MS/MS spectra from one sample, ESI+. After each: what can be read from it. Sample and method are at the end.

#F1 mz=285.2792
285.2792 [56] precursor
184.7968 [5]
173.1537 [5] C10H21O2+
153.1279 [5] C10H17O+
141.1030 [4]
135.1172 [10] C10H15+
125.0969 [10] C8H13O+
121.1014 [6] C9H13+
119.9611 [4]
117.0914 [8] C6H13O2+
109.1016 [12] C8H13+
103.0760 [34] C5H11O2+
101.0600 [6] C5H9O2+
97.1019 [10] C7H13+
95.0862 [14] C7H11+
93.0706 [5] C7H9+
89.0604 [35]
85.1017 [29] C6H13+
83.0863 [22] C6H11+
81.0706 [11] C6H9+
75.9195 [3]
75.0450 [5] C3H7O2+
71.0864 [60] C5H11+
71.0498 [3]
69.0708 [23] C5H9+
57.0708 [100] C4H9+
55.0552 [20] C4H7+
Assignment: Likely stearic acid, CCCCCCCCCCCCCCCCCC(=O)O or a close isomer (C18H36O2, [M+H]+). Class: Fatty Acyls. (p = 0.83). Observed at 23 s.
Chance of each structure for C18H36O2 [M+H]+: stearic acid, CCCCCCCCCCCCCCCCCC(=O)O: 0.26; ethyl hexadecanoate, CCCCCCCCCCCCCCCC(=O)OCC: 0.06; none of these: 0.68

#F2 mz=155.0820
155.0818 [100] precursor
149.9615 [1]
138.0555 [1]
131.9746 [1]
131.9512 [1]
127.0871 [16] C6H11N2O+
113.9642 [16]
113.0713 [1]
112.9668 [1]
109.1017 [1]
99.0923 [5] C5H11N2+
98.0608 [5] C5H8NO+
90.9483 [2]
86.0974 [1]
85.9461 [1]
85.0404 [1] C3H5N2O+
82.0659 [5] C5H8N+
81.0706 [1] C6H9+
72.9380 [8]
70.0660 [15] C4H8N+
67.0551 [1] C5H7+
Assignment: [M+H]+ of C7H10N2O2; a weak lead is Cyclo-prolylglycine, O=C1NCC(=O)N2CCCC12 or something close to it. (p = 0.63). Observed at 34 s.
Chance of each structure for C7H10N2O2 [M+H]+: Cyclo-prolylglycine, O=C1NCC(=O)N2CCCC12: 0.63; none of these: 0.37

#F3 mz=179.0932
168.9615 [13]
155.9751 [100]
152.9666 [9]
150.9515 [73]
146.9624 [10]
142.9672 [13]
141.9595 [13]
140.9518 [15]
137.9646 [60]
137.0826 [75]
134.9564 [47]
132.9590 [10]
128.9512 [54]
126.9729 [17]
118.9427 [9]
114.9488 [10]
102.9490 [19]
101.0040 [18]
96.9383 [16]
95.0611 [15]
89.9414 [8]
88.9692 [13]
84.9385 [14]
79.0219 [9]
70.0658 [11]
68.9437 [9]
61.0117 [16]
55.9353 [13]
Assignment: Ion formula C8H11N4O+; adduct and structure open. This scan alone may not settle the call. Some main peaks are unassigned, so the spectrum may be mixed. Observed at 35 s.

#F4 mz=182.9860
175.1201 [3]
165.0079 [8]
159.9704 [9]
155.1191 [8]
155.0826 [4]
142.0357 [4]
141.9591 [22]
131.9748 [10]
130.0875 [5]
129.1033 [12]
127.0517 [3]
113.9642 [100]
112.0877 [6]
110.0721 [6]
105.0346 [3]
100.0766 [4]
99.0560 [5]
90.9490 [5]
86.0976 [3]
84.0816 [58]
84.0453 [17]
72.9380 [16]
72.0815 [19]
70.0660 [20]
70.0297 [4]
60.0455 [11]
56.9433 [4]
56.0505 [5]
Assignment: Reads as inorganic or metal-containing ion. This scan alone may not settle the call. (p = 0.77). Observed at 36 s.

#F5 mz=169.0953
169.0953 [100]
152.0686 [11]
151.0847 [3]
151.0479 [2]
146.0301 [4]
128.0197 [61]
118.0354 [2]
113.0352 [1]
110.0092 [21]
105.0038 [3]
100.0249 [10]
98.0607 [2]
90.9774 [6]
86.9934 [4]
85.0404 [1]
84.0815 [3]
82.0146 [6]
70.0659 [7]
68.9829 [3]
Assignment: Probably not a sample metabolite as such: magnesium adduct ion, MgC7H15NO2+. (p = 0.58). Observed at 36 s.

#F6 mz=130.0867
130.0866 [45] precursor
84.0815 [100] C5H10N+
84.0452 [17] C4H6NO+
Assignment: Tentatively Pipecolic acid, O=C(O)C1CCCCN1 (C6H11NO2, [M+H]+). (p = 0.70). Observed at 37 s.
Chance of each structure for C6H11NO2 [M+H]+: Pipecolic acid, O=C(O)C1CCCCN1: 0.70; none of these: 0.30

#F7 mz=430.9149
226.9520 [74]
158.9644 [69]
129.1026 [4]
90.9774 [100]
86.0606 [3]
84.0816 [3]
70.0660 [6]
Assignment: Probably not a sample metabolite as such: salt cluster ion, C6H6O12Na7+. (p = 0.84). Observed at 38 s.

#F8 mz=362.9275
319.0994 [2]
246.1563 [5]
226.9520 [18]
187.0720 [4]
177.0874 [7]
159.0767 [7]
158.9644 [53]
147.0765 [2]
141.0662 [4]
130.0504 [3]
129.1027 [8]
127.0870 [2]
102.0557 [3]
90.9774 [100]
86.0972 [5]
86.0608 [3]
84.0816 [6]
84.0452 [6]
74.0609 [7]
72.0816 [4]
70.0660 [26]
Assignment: Reads as inorganic or metal-containing ion. (p = 0.80). Observed at 38 s.

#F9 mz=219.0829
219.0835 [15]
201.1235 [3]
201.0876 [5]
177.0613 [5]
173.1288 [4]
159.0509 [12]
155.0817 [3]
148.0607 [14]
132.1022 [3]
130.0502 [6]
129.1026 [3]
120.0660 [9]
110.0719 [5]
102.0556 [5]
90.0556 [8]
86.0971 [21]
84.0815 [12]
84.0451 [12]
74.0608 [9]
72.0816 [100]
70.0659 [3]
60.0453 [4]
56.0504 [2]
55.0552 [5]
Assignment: Unassigned. Observed at 38 s.

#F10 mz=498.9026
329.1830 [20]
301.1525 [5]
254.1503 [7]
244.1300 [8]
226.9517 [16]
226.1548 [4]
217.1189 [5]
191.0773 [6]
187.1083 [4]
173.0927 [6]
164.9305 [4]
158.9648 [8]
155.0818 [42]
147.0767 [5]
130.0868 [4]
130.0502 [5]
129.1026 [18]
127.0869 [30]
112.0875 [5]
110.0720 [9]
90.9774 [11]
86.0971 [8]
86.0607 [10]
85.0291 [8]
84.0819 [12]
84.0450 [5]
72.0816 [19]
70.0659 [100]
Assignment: Probably not a sample metabolite as such: salt cluster ion, C7H3O10F6Na6+. This scan alone may not settle the call. (p = 0.94). Observed at 38 s.

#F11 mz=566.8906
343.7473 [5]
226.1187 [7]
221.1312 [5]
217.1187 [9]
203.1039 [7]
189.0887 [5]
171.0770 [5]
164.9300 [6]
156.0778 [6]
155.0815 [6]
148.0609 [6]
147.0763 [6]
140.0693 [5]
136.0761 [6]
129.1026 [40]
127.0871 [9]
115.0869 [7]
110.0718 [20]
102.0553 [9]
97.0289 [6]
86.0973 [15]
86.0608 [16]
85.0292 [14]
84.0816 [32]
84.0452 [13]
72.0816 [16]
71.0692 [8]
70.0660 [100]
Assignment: Reads as inorganic or metal-containing ion. This scan alone may not settle the call. (p = 0.78). Observed at 38 s.

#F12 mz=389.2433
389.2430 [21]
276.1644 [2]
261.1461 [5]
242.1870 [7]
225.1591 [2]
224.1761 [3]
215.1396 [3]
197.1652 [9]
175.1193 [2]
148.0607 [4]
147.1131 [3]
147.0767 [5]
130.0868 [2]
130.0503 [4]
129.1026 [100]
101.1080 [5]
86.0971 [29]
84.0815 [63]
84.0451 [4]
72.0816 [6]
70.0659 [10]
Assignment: Candidate ion formulas, none certain: C22H33N2O4+ (81% of fragment height). Top candidate: [M+H]+ of C22H32N2O4. Under C22H33N2O4+: main product ions: 197.1652 C11H21N2O+, 147.0767 C5H11N2O3+, 130.0503 C5H8NO3+, 129.1026 C6H13N2O+, 101.1080 C5H13N2+, 86.0971 C5H12N+, 84.0815 C5H10N+, 72.0816 C4H10N+, 70.0659 C4H8N+. Observed at 40 s.

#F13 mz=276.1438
276.1439 [75] precursor
259.1462 [14]
258.1334 [81]
248.1495 [11] C11H22NO5+
241.0829 [10]
230.1391 [100] C11H20NO4+
212.1283 [27] C11H18NO3+
210.1132 [10] C11H16NO3+
173.1288 [14]
161.0686 [13]
159.0767 [18]
147.0766 [18]
144.1022 [14] C7H14NO2+
143.1182 [25]
143.0580 [13]
132.1023 [41] C6H14NO2+
130.0502 [27] C5H8NO3+
129.1026 [36]
127.0394 [14] C6H7O3+
102.0556 [11] C4H8NO2+
97.0290 [17] C5H5O2+
88.0400 [30] C3H6NO2+
86.0971 [91] C5H12N+
85.0291 [9] C4H5O2+
84.0815 [42] C5H10N+
84.0451 [37] C4H6NO+
72.0816 [24] C4H10N+
69.0344 [9] C4H5O+
Assignment: Ion formula probably C12H22NO6+. (p = 0.80). Observed at 41 s.

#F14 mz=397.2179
397.2182 [21] precursor
336.9106 [7]
316.9508 [11]
308.1724 [6] C14H22N5O3+
298.9416 [25]
290.1619 [9] C14H20N5O2+
256.9439 [6]
251.1506 [21] C12H19N4O2+
238.9410 [6]
227.1141 [34] C9H15N4O3+
223.1557 [31]
218.9754 [30]
209.1051 [8]
200.9660 [7]
178.1350 [8] C10H16N3+
156.0778 [14] C6H10N3O2+
147.0766 [5] C5H11N2O3+
143.1188 [8] C7H15N2O+
138.0669 [6] C6H8N3O+
130.0500 [5] C5H8NO3+
129.1029 [13] C6H13N2O+
110.0718 [100] C5H8N3+
102.9995 [4]
101.0042 [5]
86.0973 [16] C5H12N+
84.0819 [12] C5H10N+
79.0223 [11]
70.0660 [8] C4H8N+
Assignment: [M+H]+ of C17H28N6O5; a weak lead is CC(C)CC(NC(=O)C(N)Cc1cnc[nH]1)C(=O)NC(CCC(N)=O)C(=O)O or something close to it. (p = 0.50). Observed at 41 s.

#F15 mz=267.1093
267.1093 [42] precursor
249.1243 [7]
249.0988 [95] C11H13N4O3+
221.1040 [77] C10H13N4O2+
204.0779 [12] C10H10N3O2+
176.0820 [33] C9H10N3O+
169.0956 [18]
166.0624 [11] C7H8N3O2+
156.0768 [58] C6H10N3O2+
129.1030 [12]
120.0815 [14] C8H10N+
110.0718 [100] C5H8N3+
95.0614 [6] C5H7N2+
86.0974 [7] C5H12N+
84.0814 [26] C5H10N+
84.0453 [22] C4H6NO+
72.0816 [4] C4H10N+
55.0553 [5] C4H7+
Assignment: [M+H]+ of C11H14N4O4; a weak lead is O=C1CCC(C(=O)NC(Cc2cnc[nH]2)C(=O)O)N1 or something close to it. Class: Carboxylic acids and derivatives. (p = 0.50). Observed at 42 s.
Chance of each structure for C11H14N4O4 [M+H]+: O=C1CCC(C(=O)NC(Cc2cnc[nH]2)C(=O)O)N1: 0.28; none of these: 0.72

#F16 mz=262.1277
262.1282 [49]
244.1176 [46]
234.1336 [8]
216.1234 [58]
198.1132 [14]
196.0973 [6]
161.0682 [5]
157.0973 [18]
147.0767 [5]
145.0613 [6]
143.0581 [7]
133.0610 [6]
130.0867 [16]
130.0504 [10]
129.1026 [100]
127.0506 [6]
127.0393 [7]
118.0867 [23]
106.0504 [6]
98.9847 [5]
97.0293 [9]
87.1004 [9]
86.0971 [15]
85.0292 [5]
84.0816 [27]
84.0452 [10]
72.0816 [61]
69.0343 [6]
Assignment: Losses from the precursor: H2O to 244.1176, CH2O2 to 216.1234. Fragments with one fitting formula: 130.0867 C6H12NO2+, 130.0504 C5H8NO3+, 129.1026 C6H13N2O+, 127.0506 C5H7N2O2+, 127.0393 C6H7O3+, 118.0867 C5H12NO2+, 106.0504 C3H8NO3+, 97.0293 C5H5O2+, 86.0971 C5H12N+, 85.0292 C4H5O2+, 84.0816 C5H10N+, 84.0452 C4H6NO+, 72.0816 C4H10N+, 69.0343 C4H5O+. Observed at 42 s.

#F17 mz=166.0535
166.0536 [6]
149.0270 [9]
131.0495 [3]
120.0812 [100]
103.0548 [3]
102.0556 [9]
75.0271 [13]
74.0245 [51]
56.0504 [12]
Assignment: [M+H]+ of C5H11NO3S, probably Methionine sulfoxide, C[S+]([O-])CCC(N)C(=O)O. Some main peaks are unassigned, so the spectrum may be mixed. Observed at 47 s.

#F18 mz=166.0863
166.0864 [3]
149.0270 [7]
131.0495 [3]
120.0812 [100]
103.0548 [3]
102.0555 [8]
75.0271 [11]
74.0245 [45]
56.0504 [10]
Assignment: Losses from the precursor: CH2O2 to 120.0812. Candidate ion formulas, none certain: C9H12NO2+ (73% of fragment height). Top candidate: [M+H]+ of C9H11NO2. Under C9H12NO2+: fragment formulas: 120.0812 C8H10N+, 102.0555 C4H8NO2+, 74.0245 C2H4NO2+, 56.0504 C3H6N+. Observed at 49 s.

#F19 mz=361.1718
326.1370 [4]
262.1041 [20] C9H16N3O6+
245.0771 [10] C9H13N2O6+
228.0503 [9] C9H10NO6+
214.1190 [26] C9H16N3O3+
203.1026 [11] C8H15N2O4+
203.0668 [6] C7H11N2O5+
197.0922 [8] C9H13N2O3+
186.1244 [4] C8H16N3O2+
185.0559 [7] C7H9N2O4+
175.1192 [3]
169.0979 [12] C8H13N2O2+
159.0768 [3]
148.0607 [7] C5H10NO4+
132.1024 [3]
130.0502 [4]
129.1026 [19] C6H13N2O+
127.0870 [5] C6H11N2O+
116.0714 [3]
102.0557 [3]
87.0560 [3]
86.0973 [7] C5H12N+
84.0817 [6] C5H10N+
84.0451 [4]
79.0220 [9]
72.0816 [100] C4H10N+
70.0660 [18] C4H8N+
55.0552 [4]
Assignment: [M+H]+ of C14H24N4O7; a weak lead is Val-Asn-Glu, CC(C)C(N)C(=O)NC(CC(N)=O)C(=O)NC(CCC(=O)O)C(=O)O or something close to it. (p = 0.61). Observed at 50 s.
Chance of each structure for C14H24N4O7 [M+H]+: Val-Asn-Glu, CC(C)C(N)C(=O)NC(CC(N)=O)C(=O)NC(CCC(=O)O)C(=O)O: 0.61; none of these: 0.39

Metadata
Organism: Bifidobacterium longum
Mass spectrometer: Q Exactive
Study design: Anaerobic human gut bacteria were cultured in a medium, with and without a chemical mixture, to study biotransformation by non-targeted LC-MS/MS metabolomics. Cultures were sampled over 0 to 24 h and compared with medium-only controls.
Extract: methanol-water 1:1
Method: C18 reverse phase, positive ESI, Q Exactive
Time: 0 h
Strain: ATCC 15697
Treatment: no chemical mixture (control)
Dataset: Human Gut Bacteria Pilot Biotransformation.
Keywords: biotransformation, hamburger
MassIVE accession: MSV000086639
